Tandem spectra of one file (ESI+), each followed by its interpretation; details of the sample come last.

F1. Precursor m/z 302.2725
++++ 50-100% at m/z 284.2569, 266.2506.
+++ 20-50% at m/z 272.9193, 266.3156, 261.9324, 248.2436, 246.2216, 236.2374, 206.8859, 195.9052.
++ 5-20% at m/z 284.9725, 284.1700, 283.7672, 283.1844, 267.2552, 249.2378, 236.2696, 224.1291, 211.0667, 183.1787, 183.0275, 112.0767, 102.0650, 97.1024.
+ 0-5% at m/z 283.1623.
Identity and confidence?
Best ion formula, uncertain: C17H36NO3+. A better scan would help confirm this. RT 4.6 min.

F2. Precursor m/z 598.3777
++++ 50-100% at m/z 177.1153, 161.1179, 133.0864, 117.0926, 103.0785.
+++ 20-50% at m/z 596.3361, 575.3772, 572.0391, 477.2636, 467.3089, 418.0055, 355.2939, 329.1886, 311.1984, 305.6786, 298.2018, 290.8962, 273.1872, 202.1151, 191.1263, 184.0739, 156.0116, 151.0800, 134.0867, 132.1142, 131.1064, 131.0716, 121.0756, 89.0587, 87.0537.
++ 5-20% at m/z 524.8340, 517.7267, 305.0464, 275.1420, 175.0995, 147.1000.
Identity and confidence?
Small ions: 132.1142 C5H14N3O+, 89.0587 C4H9O2+, 87.0537 C3H7N2O+. RT 4.7 min.

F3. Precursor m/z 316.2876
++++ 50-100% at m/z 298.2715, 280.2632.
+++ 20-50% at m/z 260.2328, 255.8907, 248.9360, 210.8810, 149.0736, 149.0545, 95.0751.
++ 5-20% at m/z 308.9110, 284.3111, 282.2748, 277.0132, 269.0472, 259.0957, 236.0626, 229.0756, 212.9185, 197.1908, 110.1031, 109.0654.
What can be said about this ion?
Composition C18H38NO3+; not identified further. A better scan would help confirm this. Much of the strong signal is not assigned to this ion. RT 4.8 min.

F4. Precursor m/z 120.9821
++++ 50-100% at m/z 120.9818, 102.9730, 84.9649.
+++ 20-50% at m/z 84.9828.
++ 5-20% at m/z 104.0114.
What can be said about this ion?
Reads as inorganic or metal-containing ion. A better scan would help confirm this. Confidence 0.78. RT 4.8 min.

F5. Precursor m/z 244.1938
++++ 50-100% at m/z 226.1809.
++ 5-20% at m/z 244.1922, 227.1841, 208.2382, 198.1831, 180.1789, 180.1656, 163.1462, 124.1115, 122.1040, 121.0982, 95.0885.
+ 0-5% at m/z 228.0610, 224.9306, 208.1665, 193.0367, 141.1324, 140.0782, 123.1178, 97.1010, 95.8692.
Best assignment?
Likely formula C13H25NO3 ([M+H]+, ion C13H26NO3+). A better scan would help confirm this. Confidence 0.93. RT 4.1 min.
Assigned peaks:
- 244.1922 = precursor
- 226.1809 = C13H24NO2+ (loss of H2O)
- 198.1831 = C12H24NO+ (loss of CH2O2)
- 124.1115 = C8H14N+
- 97.1010 = C7H13+

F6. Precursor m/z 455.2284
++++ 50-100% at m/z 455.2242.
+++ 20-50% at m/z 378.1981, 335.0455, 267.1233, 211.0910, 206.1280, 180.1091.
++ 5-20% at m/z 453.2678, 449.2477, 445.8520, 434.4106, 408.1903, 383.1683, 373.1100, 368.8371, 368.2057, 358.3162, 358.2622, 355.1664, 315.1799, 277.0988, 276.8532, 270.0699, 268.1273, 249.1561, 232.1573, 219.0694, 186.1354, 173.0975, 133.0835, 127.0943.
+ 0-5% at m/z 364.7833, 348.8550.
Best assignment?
Best ion formula, uncertain: C21H36NaO9+. This ion alone may not settle the call. RT 4.3 min.

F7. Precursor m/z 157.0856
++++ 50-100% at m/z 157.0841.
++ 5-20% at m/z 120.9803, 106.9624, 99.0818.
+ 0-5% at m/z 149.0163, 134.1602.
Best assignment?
Best ion formula, uncertain: C6H14NaO3+. A better scan would help confirm this. RT 4.2 min.

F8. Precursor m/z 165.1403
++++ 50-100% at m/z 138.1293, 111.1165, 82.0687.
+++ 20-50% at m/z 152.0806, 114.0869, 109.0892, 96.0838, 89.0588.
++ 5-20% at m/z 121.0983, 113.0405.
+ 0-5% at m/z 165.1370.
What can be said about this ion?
Best ion formula, uncertain: C10H17N2+. A better scan would help confirm this. Much of the strong signal is not assigned to this ion. RT 4.3 min.

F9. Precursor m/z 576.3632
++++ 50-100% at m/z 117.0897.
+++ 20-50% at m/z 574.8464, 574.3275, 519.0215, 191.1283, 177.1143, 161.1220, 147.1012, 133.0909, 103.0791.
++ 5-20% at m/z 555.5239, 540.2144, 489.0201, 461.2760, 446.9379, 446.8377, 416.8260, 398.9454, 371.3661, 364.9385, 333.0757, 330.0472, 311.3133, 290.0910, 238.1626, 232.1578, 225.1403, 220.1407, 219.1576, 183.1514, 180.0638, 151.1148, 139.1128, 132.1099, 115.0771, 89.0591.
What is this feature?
Best ion formula, uncertain: C25H54NO13+. A better scan would help confirm this. Much of the strong signal is not assigned to this ion. RT 4.7 min.

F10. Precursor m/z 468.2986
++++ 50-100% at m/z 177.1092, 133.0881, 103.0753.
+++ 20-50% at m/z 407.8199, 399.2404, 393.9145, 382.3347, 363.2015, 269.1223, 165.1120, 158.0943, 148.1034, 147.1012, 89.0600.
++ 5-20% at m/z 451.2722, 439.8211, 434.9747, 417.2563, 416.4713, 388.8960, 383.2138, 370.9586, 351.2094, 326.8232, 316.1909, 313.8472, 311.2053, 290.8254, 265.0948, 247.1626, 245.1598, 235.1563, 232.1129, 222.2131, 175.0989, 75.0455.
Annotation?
Precursor loses NH3 to 451.2722. Small ions: 89.0600 C4H9O2+, 75.0455 C3H7O2+. RT 4.5 min.

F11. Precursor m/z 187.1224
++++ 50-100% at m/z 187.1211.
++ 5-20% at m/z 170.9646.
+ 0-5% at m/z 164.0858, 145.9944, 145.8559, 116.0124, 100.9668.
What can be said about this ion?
Composition C10H16N2Na+; not identified further. This ion alone may not settle the call. RT 4.3 min.

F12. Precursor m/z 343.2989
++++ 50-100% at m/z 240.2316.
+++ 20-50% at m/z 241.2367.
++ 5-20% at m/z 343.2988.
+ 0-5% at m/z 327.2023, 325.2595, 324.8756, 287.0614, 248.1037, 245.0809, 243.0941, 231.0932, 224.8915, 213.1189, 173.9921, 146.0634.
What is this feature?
Composition C19H39N2O3+; not identified further. A better scan would help confirm this. Confidence 0.98. RT 4.7 min.
Assigned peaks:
- 343.2988 = precursor
- 240.2316 = C15H30NO+

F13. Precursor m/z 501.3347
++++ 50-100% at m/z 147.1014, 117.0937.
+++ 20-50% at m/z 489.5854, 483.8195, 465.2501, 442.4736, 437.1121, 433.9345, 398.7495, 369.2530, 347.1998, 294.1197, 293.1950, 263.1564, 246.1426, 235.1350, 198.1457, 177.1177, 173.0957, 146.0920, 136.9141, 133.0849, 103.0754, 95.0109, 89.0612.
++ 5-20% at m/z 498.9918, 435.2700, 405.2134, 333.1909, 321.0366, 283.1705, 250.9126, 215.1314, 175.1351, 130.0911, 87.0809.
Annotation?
Small ions: 89.0612 C4H9O2+. RT 4.5 min.

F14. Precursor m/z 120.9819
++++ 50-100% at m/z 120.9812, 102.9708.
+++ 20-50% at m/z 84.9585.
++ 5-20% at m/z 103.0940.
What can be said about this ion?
Reads as inorganic or metal-containing ion. Confidence 0.80. RT 4.2 min.

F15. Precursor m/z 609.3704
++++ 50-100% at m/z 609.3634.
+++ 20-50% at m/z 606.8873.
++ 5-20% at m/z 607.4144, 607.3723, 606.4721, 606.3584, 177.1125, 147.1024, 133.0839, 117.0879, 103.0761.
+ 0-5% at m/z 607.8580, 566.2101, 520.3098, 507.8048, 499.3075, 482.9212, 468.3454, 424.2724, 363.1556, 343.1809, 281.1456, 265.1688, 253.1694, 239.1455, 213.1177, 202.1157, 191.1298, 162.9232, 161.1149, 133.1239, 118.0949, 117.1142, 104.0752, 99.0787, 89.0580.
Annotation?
Small ions: 133.1239 C7H17O2+, 117.1142 C4H13N4+, 89.0580 C4H9O2+. RT 4.7 min.

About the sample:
Source: Homo sapiens
MS platform: maXis
Clinical group: healthy
Material: facial skin swab
Extract: ethanol-water 1:1
Method: C18 reverse phase, ESI positive, maXis
Dataset: Shiseido skin samples
